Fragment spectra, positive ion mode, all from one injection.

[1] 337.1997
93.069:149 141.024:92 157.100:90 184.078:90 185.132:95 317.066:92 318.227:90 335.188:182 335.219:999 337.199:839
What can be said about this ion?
Small ions: 157.100 C12H13+. No formula scored well. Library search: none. Retention 4.5 min.

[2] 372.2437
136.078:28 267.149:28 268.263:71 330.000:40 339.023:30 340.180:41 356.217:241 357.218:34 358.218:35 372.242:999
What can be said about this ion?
Best ion formula, uncertain: C25H30N3+. Retention 5.3 min.

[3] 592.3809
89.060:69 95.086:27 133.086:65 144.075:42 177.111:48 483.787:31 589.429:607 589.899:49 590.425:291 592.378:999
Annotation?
Small ions: 133.086 C6H13O3+, 89.060 C4H9O2+. No formula scored well. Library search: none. Retention 6.8 min.

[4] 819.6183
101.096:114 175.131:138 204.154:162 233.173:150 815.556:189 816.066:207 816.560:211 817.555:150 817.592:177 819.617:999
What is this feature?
Small ions: 101.096 C6H13O+. No formula scored well. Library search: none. Retention 8.6 min.
